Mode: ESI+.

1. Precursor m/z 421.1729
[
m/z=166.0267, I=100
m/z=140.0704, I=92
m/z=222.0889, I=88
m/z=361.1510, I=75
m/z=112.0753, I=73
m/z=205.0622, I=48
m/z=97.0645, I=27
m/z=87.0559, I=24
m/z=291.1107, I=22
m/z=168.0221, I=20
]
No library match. Formula: undetermined. Neutral losses: C2H4O2 to 361.1510. Small ions: 87.0559 C3H7N2O+. Eluted at 5.9 min.

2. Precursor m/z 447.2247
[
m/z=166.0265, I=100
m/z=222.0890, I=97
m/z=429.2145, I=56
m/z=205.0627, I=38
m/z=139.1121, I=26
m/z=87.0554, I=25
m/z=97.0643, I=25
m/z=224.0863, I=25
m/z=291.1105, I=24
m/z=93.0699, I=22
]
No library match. Formula: undetermined. Neutral losses: H2O to 429.2145. Small ions: 93.0699 C7H9+, 87.0554 C3H7N2O+. Eluted at 5.9 min.

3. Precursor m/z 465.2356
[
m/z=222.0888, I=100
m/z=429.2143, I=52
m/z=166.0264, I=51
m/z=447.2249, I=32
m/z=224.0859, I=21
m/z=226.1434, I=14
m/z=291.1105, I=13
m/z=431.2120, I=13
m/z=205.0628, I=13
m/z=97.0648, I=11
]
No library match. Formula: undetermined. Neutral losses: H2O to 447.2249, 2 H2O to 429.2143. Eluted at 5.9 min.

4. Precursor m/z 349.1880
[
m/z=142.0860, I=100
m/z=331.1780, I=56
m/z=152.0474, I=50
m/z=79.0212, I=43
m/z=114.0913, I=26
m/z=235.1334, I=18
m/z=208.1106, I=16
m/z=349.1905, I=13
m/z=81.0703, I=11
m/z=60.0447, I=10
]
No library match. Formula: undetermined. Neutral losses: H2O to 331.1780. Small ions: 81.0703 C6H9+, 60.0447 C2H6NO+. Eluted at 5.9 min.

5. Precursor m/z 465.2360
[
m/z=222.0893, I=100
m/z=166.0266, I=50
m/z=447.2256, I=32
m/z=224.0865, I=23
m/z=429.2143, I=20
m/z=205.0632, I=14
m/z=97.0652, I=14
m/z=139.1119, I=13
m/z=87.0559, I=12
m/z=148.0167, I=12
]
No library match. Formula: undetermined. Neutral losses: H2O to 447.2256, 2 H2O to 429.2143. Small ions: 87.0559 C3H7N2O+. Eluted at 6.0 min.

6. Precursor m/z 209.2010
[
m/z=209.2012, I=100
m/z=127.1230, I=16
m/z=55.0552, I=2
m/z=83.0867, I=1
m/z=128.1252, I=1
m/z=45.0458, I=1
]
Likely formula C13H24N2 ([M+H]+, ion C13H25N2+). Eluted at 6.0 min.
Assigned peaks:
  55.0552 = C4H7+ (loss of C9H18N2)
  83.0867 = C6H11+ (loss of C7H14N2)
  127.1230 = C7H15N2+ (loss of C6H10)
  209.2012 = C13H25N2+ (precursor)

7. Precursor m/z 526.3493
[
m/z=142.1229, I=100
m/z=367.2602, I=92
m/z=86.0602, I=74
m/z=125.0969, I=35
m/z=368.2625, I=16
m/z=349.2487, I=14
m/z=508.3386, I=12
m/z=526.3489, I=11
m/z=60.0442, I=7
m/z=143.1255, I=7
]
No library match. Tentative formulas, best first: C25H53NO8P+ 0.81; C27H48N3O7+ 0.09. The first would be C25H52NO8P as [M+H]+. Assuming C25H53NO8P+: peaks explained: 508.3386 C25H51NO7P+, 367.2602 C18H40O5P+, 349.2487 C18H38O4P+, 142.1229 C8H16NO+, 125.0969 C8H13O+, 86.0602 C4H8NO+, 60.0442 C2H6NO+. Neutral losses: H2O to 508.3386. Eluted at 6.0 min.

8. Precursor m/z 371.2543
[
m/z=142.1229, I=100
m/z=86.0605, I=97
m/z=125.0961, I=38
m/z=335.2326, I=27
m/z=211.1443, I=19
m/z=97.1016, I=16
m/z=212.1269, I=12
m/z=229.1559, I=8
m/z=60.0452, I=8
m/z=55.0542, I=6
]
Tentative composition C19H35N2O5+. Eluted at 6.1 min.
Assigned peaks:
  55.0542 = C4H7+
  60.0452 = C2H6NO+
  86.0605 = C4H8NO+
  97.1016 = C7H13+
  125.0961 = C8H13O+
  142.1229 = C8H16NO+
  211.1443 = C11H19N2O2+ (loss of C8H16O3)
  212.1269 = C11H18NO3+ (loss of C8H17NO2)
  229.1559 = C11H21N2O3+ (loss of C8H14O2)
  335.2326 = C19H31N2O3+ (loss of 2 H2O)

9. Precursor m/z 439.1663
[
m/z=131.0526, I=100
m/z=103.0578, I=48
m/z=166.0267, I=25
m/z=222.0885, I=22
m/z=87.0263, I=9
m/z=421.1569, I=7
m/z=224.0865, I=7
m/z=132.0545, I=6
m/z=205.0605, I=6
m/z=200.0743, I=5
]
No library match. Tentative formulas, best first: C16H31N4O6S2+ 0.08. Eluted at 6.1 min.

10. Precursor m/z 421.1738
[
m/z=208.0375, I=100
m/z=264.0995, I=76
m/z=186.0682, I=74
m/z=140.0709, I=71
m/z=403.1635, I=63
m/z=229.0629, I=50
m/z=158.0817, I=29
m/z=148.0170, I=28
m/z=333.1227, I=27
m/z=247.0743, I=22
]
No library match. Tentative formulas, best first: C16H29N4O7S+ 0.22. Neutral losses: H2O to 403.1635. Eluted at 6.1 min.

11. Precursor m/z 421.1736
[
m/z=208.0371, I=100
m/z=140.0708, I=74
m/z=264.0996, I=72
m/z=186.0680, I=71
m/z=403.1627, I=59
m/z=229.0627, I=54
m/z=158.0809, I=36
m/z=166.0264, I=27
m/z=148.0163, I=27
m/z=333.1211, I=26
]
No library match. Tentative formulas, best first: C16H29N4O7S+ 0.20. Neutral losses: H2O to 403.1627. Eluted at 6.1 min.

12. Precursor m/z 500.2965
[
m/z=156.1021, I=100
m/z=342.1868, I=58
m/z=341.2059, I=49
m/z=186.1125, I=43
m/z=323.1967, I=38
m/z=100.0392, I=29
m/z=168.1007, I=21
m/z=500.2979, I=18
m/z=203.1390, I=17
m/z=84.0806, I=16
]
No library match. Tentative formulas, best first: C22H47NO9P+ 0.20. Small ions: 100.0392 C4H6NO2+, 84.0806 C5H10N+. Eluted at 6.1 min.

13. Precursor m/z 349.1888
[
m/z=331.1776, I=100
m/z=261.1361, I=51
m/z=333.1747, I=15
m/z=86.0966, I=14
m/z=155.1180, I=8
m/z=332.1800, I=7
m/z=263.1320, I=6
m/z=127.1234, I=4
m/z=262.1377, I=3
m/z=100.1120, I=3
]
Tentative composition C20H26N2NaO2+. Eluted at 6.2 min.
Assigned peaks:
  86.0966 = C5H12N+
  127.1234 = C7H15N2+
  155.1180 = C8H15N2O+ (loss of C12H11NaO)
  331.1776 = C20H24N2NaO+ (loss of H2O)

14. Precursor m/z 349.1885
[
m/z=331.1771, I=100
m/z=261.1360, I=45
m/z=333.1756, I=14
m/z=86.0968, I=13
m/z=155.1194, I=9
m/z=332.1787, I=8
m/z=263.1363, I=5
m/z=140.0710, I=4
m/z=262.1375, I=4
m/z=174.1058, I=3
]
Tentative composition C20H26N2NaO2+. Eluted at 6.2 min.
Assigned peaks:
  86.0968 = C5H12N+
  140.0710 = C7H10NO2+
  331.1771 = C20H24N2NaO+ (loss of H2O)

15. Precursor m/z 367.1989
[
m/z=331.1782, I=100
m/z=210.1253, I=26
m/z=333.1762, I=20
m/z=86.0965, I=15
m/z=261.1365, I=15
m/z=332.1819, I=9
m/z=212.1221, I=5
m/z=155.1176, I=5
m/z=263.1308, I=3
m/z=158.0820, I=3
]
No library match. Formula: undetermined. Neutral losses: 2 H2O to 331.1782. Small ions: 86.0965 C5H12N+. Eluted at 6.2 min.

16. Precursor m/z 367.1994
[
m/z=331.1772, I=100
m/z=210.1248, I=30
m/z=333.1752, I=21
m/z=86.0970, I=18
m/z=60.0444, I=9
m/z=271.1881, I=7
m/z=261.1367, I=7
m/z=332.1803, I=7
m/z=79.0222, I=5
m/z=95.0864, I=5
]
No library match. Formula: undetermined. Neutral losses: 2 H2O to 331.1772. Small ions: 95.0864 C7H11+, 86.0970 C5H12N+, 60.0444 C2H6NO+. Eluted at 6.2 min.

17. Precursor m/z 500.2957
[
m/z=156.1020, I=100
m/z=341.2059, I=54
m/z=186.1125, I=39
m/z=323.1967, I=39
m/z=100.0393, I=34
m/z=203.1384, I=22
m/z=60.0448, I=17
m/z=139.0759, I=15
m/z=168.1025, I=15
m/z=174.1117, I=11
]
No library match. Tentative formulas, best first: C24H42N3O8+ 0.19. Small ions: 100.0393 C4H6NO2+, 60.0448 C2H6NO+. Eluted at 6.2 min.

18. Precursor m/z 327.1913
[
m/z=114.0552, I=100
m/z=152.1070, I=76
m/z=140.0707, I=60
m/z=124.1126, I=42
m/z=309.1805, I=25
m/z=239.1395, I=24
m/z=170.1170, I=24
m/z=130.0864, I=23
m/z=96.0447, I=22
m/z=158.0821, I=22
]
Likely formula C16H26N2O5 ([M+H]+, ion C16H27N2O5+). Eluted at 6.2 min.
Assigned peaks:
  96.0447 = C5H6NO+
  114.0552 = C5H8NO2+
  124.1126 = C8H14N+
  130.0864 = C6H12NO2+ (loss of C10H15NO3)
  140.0707 = C7H10NO2+ (loss of C9H17NO3)
  152.1070 = C9H14NO+ (loss of C7H13NO4)
  158.0821 = C7H12NO3+ (loss of C9H15NO2)
  170.1170 = C9H16NO2+ (loss of C7H11NO3)
  239.1395 = C12H19N2O3+ (loss of C4H8O2)
  309.1805 = C16H25N2O4+ (loss of H2O)

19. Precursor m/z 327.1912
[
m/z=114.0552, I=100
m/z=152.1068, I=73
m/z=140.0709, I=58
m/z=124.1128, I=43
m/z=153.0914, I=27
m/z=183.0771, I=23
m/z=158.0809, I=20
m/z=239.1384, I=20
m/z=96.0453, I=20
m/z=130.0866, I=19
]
Likely formula C16H26N2O5 ([M+H]+, ion C16H27N2O5+). Eluted at 6.3 min.
Assigned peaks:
  96.0453 = C5H6NO+
  114.0552 = C5H8NO2+
  124.1128 = C8H14N+
  130.0866 = C6H12NO2+ (loss of C10H15NO3)
  140.0709 = C7H10NO2+ (loss of C9H17NO3)
  152.1068 = C9H14NO+ (loss of C7H13NO4)
  153.0914 = C9H13O2+ (loss of C7H14N2O3)
  158.0809 = C7H12NO3+ (loss of C9H15NO2)
  183.0771 = C8H11N2O3+ (loss of C8H16O2)
  239.1384 = C12H19N2O3+ (loss of C4H8O2)

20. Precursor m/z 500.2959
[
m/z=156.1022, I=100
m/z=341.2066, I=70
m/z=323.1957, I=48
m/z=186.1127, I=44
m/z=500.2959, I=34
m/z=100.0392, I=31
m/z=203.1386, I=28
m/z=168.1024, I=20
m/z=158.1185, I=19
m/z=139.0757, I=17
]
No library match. Tentative formulas, best first: C24H42N3O8+ 0.31. Small ions: 158.1185 C8H16NO2+, 100.0392 C4H6NO2+. Eluted at 6.3 min.

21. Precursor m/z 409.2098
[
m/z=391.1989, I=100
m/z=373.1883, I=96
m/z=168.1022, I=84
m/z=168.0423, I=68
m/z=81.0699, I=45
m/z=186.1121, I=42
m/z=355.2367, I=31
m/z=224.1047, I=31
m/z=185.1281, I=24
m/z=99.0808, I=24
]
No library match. Formula: undetermined. Neutral losses: H2O to 391.1989, 2 H2O to 373.1883. Small ions: 81.0699 C6H9+. Eluted at 6.3 min.

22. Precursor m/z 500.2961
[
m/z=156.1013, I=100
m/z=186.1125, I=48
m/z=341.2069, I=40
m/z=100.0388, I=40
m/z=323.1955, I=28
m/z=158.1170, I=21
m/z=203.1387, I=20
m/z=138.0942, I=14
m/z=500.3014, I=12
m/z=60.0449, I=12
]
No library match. Formula: undetermined. Small ions: 60.0449 C2H6NO+. Eluted at 6.3 min.

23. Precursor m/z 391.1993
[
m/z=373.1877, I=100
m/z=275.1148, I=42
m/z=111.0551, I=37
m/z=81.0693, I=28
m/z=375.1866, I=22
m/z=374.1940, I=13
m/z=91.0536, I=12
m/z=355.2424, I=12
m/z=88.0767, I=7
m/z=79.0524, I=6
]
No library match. Tentative formulas, best first: C22H28N2NaO3+ 0.13. Neutral losses: H2O to 373.1877. Small ions: 111.0551 C5H7N2O+, 88.0767 C4H10NO+. Eluted at 6.3 min.

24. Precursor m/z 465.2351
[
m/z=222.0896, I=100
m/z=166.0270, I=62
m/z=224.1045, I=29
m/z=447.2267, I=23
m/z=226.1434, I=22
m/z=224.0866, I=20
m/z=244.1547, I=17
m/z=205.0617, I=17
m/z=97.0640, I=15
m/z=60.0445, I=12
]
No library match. Tentative formulas, best first: C22H33N4O7+ 0.11. Neutral losses: H2O to 447.2267. Small ions: 60.0445 C2H6NO+. Eluted at 6.3 min.

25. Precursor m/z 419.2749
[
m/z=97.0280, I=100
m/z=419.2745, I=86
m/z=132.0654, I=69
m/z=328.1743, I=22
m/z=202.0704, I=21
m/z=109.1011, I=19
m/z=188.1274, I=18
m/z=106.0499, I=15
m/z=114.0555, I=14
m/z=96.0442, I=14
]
Likely formula C20H38N2O7 ([M+H]+, ion C20H39N2O7+). Eluted at 6.3 min.
Assigned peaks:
  96.0442 = C5H6NO+
  97.0280 = C5H5O2+
  106.0499 = C3H8NO3+
  109.1011 = C8H13+
  114.0555 = C5H8NO2+
  132.0654 = C5H10NO3+
  188.1274 = C9H18NO3+
  202.0704 = C8H12NO5+
  419.2745 = C20H39N2O7+ (precursor)

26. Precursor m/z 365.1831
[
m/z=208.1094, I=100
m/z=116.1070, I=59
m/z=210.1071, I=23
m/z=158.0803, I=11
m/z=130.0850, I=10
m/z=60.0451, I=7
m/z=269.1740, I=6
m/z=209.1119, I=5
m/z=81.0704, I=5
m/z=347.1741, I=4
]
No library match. Formula: undetermined. Small ions: 81.0704 C6H9+, 60.0451 C2H6NO+. Eluted at 6.3 min.

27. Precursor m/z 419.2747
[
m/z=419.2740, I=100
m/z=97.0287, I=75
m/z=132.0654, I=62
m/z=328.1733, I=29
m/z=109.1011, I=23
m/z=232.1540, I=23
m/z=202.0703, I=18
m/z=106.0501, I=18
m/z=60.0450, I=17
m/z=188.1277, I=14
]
Likely formula C20H38N2O7 ([M+H]+, ion C20H39N2O7+). Eluted at 6.3 min.
Assigned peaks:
  60.0450 = C2H6NO+
  97.0287 = C5H5O2+
  106.0501 = C3H8NO3+
  109.1011 = C8H13+
  132.0654 = C5H10NO3+
  188.1277 = C9H18NO3+
  202.0703 = C8H12NO5+
  232.1540 = C11H22NO4+ (loss of C9H17NO3)
  419.2740 = C20H39N2O7+ (precursor)

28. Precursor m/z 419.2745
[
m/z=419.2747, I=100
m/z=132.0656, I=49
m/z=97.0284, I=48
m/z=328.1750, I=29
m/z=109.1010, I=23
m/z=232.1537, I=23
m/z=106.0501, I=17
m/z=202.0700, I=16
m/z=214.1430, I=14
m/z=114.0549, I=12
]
Likely formula C20H38N2O7 ([M+H]+, ion C20H39N2O7+). Eluted at 6.3 min.
Assigned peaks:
  97.0284 = C5H5O2+
  106.0501 = C3H8NO3+
  109.1010 = C8H13+
  114.0549 = C5H8NO2+
  132.0656 = C5H10NO3+
  202.0700 = C8H12NO5+
  214.1430 = C11H20NO3+
  232.1537 = C11H22NO4+ (loss of C9H17NO3)
  419.2747 = C20H39N2O7+ (precursor)

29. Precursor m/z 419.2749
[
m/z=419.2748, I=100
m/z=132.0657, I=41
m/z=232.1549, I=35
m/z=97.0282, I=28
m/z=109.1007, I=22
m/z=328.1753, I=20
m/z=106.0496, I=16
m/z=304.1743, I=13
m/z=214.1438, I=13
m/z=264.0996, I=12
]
Likely formula C20H38N2O7 ([M+H]+, ion C20H39N2O7+). Eluted at 6.4 min.
Assigned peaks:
  97.0282 = C5H5O2+
  106.0496 = C3H8NO3+
  109.1007 = C8H13+
  132.0657 = C5H10NO3+
  214.1438 = C11H20NO3+
  232.1549 = C11H22NO4+ (loss of C9H17NO3)
  304.1743 = C14H26NO6+ (loss of C6H13NO)
  419.2748 = C20H39N2O7+ (precursor)

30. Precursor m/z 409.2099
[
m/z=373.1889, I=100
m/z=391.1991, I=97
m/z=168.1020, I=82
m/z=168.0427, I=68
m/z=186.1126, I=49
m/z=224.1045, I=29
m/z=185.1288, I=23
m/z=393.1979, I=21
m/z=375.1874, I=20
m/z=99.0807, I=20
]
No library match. Formula: undetermined. Neutral losses: H2O to 391.1991, 2 H2O to 373.1889. Eluted at 6.4 min.

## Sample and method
Sample origin: Streptomyces coelicolor
Instrument: ESI-qQTOF Impact II
Study design: Streptomyces sp. BRA-346 produces epoxyketone peptide proteasome inhibitors at low yield. The epn/tmc gene cluster was cloned into the host Streptomyces coelicolor M1146, and extracts of the wild type, the recombinant and the host were compared by LC-MS/MS molecular networking.
Method: positive mode LC-MS/MS
Medium: A1 medium
Extract: ethyl acetate crude extract
Strain: M1146-epn/tmc
Genotype: heterologous expression of epn/tmc cluster
Dataset: Streptomyces sp. BRA-346 HeterologousExpression
